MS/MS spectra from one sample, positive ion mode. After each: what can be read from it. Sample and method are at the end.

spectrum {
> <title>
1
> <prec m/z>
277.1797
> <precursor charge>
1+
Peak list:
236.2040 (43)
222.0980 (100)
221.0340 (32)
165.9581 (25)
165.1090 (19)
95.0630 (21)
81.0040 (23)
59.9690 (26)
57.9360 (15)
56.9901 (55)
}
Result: Tentative composition C17H25O3+. Much of the strong signal is not assigned to this ion. RT 13.0 min.

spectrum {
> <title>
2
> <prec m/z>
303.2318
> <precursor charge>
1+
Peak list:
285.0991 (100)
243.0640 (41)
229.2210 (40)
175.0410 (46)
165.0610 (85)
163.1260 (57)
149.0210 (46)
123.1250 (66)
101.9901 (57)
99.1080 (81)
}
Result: Tentative composition C20H31O2+. Much of the strong signal is not assigned to this ion. RT 13.0 min.

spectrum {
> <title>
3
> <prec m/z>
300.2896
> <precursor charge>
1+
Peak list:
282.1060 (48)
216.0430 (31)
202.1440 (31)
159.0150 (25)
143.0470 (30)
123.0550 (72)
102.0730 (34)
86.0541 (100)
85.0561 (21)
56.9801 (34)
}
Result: Tentative composition C18H38NO2+. Much of the strong signal is not assigned to this ion. RT 13.0 min.

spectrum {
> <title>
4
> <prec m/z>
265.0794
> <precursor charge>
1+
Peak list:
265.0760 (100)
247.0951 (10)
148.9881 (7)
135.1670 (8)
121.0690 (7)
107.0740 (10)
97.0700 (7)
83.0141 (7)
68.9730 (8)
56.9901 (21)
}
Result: Unassigned. RT 13.0 min.

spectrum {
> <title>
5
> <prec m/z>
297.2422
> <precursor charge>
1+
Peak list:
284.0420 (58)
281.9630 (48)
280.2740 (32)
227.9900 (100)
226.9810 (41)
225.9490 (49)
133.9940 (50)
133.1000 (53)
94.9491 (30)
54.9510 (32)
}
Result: Tentative composition C18H33O3+. Much of the strong signal is not assigned to this ion. RT 13.0 min.

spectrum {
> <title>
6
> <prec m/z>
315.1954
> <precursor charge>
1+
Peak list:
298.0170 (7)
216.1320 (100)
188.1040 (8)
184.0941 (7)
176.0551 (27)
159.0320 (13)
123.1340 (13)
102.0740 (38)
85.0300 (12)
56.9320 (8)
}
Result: Tentative composition C20H27O3+. Much of the strong signal is not assigned to this ion. RT 13.0 min.

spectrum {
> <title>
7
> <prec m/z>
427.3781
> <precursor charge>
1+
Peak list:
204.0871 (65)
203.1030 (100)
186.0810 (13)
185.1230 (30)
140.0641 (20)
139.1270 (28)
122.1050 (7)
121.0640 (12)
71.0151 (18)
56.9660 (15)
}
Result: Composition C26H51O4+; not identified further. This scan alone may not settle the call. Much of the strong signal is not assigned to this ion. RT 13.0 min.

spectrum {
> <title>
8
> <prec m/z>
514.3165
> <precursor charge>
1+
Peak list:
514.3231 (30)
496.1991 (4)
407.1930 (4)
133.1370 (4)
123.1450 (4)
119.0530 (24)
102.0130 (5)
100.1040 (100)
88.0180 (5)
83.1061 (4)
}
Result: Tentative composition C30H44NO6+. This scan alone may not settle the call. Much of the strong signal is not assigned to this ion. RT 13.0 min.

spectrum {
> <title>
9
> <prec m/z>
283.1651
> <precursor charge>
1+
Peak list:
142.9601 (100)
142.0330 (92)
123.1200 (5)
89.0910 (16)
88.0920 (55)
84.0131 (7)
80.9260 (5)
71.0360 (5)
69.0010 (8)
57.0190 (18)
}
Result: Tentative composition C14H23N2O4+. This scan alone may not settle the call. Much of the strong signal is not assigned to this ion. RT 13.0 min.

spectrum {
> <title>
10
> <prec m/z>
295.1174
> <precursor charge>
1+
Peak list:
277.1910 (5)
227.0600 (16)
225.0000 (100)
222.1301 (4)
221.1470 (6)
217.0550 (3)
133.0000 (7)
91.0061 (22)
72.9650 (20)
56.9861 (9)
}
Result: Reads as siloxane background ion. This scan alone may not settle the call. RT 13.0 min.

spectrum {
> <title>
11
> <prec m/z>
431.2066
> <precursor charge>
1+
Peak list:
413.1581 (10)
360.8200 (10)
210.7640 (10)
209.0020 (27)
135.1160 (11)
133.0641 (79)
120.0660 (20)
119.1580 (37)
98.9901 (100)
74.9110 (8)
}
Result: Tentative composition C24H31O7+. Much of the strong signal is not assigned to this ion. RT 13.0 min.

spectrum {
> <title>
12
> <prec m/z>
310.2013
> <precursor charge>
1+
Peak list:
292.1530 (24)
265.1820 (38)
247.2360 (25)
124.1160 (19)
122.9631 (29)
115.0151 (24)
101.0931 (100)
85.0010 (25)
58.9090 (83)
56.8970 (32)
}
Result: Tentative composition C17H28NO4+. Much of the strong signal is not assigned to this ion. RT 13.0 min.

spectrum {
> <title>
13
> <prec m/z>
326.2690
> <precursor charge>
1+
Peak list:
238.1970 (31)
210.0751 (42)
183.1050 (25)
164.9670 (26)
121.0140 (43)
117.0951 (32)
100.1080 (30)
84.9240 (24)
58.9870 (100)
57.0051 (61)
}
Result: Tentative composition C19H36NO3+. Much of the strong signal is not assigned to this ion. RT 13.0 min.

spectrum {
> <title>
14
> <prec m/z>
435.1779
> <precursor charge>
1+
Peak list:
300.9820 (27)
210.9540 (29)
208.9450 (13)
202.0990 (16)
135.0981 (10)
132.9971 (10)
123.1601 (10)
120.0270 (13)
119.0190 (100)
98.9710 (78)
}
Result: Tentative composition C24H28NaO6+. Another ion of the same compound would help confirm this. RT 13.0 min.

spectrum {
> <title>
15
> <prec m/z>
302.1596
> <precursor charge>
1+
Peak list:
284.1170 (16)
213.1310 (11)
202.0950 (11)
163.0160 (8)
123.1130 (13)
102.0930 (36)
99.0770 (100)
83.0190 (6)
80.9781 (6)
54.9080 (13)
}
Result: Composition C14H24NO6+; not identified further. This scan alone may not settle the call. Much of the strong signal is not assigned to this ion. RT 13.0 min.

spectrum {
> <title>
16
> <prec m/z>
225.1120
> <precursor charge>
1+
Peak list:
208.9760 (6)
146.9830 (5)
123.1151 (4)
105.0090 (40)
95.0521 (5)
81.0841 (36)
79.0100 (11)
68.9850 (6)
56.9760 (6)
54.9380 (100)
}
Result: Tentative composition C12H17O4+. This scan alone may not settle the call. RT 13.0 min.

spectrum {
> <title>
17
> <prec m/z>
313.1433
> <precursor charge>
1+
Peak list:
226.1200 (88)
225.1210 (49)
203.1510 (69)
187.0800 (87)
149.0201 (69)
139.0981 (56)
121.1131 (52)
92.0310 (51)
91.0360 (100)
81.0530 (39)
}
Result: Tentative composition C19H21O4+. Much of the strong signal is not assigned to this ion. RT 13.0 min.

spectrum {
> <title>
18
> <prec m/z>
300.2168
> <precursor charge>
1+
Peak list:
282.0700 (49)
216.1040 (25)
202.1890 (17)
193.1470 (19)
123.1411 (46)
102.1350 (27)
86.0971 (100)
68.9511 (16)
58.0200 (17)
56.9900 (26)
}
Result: Tentative composition C16H30NO4+. RT 13.0 min.

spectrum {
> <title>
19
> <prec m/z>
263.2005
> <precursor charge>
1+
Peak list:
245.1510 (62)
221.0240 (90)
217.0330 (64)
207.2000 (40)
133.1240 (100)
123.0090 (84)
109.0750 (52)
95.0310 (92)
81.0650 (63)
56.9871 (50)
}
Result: Tentative composition C17H27O2+. Much of the strong signal is not assigned to this ion. RT 13.0 min.

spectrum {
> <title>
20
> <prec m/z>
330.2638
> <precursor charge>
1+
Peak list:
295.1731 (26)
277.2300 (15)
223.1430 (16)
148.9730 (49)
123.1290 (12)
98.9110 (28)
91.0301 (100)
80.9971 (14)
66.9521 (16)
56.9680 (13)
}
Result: Tentative composition C18H36NO4+. Much of the strong signal is not assigned to this ion. RT 13.0 min.

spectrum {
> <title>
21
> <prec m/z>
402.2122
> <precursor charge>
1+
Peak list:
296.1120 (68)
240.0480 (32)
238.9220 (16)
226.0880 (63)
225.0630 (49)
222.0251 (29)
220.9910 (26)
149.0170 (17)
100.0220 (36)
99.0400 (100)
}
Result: Tentative composition C19H32NO8+. Much of the strong signal is not assigned to this ion. RT 13.0 min.

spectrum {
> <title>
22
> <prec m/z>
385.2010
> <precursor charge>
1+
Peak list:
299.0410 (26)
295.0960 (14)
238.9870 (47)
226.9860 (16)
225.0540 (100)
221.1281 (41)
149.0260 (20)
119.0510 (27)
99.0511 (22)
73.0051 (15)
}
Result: Tentative composition C23H29O5+. Much of the strong signal is not assigned to this ion. RT 13.0 min.

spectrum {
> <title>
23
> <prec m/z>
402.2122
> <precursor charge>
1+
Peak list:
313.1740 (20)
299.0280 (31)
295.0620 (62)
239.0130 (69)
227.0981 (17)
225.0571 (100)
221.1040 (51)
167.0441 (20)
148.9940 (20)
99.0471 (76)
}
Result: Tentative composition C19H32NO8+. This scan alone may not settle the call. Much of the strong signal is not assigned to this ion. RT 13.0 min.

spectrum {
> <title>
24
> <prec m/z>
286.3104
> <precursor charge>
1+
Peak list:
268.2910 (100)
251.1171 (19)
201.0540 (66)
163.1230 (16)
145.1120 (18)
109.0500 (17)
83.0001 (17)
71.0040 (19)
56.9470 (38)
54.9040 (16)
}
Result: Tentative composition C18H40NO+. Much of the strong signal is not assigned to this ion. RT 13.0 min.

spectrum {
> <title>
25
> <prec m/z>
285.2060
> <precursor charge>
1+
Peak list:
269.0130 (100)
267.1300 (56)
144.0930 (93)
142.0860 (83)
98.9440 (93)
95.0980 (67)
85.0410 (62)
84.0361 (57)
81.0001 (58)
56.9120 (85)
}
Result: Unassigned. RT 13.0 min.

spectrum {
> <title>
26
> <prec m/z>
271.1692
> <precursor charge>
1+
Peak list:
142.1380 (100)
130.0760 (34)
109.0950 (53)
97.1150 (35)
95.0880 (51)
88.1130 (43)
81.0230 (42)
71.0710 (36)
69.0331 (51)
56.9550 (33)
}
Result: Unknown. RT 13.0 min.

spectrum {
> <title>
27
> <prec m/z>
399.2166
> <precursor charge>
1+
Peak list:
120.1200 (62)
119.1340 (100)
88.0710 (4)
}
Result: Tentative composition C24H31O5+. This scan alone may not settle the call. Much of the strong signal is not assigned to this ion. RT 13.0 min.

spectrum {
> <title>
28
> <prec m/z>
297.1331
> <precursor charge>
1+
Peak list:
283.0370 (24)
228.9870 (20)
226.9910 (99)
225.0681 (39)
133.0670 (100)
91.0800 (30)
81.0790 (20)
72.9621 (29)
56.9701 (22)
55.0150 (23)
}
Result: Unassigned. RT 13.0 min.

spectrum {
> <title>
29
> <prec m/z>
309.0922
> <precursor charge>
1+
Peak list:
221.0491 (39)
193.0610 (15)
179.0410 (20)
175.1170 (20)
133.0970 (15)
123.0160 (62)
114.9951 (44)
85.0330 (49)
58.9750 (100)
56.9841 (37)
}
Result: No confident match or formula. RT 13.0 min.

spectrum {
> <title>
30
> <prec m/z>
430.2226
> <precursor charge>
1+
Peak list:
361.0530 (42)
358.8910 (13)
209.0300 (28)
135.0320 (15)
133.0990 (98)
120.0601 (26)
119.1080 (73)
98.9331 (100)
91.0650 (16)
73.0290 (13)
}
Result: Tentative composition C24H32NO6+. This scan alone may not settle the call. Much of the strong signal is not assigned to this ion. RT 13.0 min.

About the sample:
Sample origin: Homo sapiens
Acquired on: Orbitrap Eclipse
Material: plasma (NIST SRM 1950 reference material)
Method: MS/MS in quadrupole linear ion trap
Title: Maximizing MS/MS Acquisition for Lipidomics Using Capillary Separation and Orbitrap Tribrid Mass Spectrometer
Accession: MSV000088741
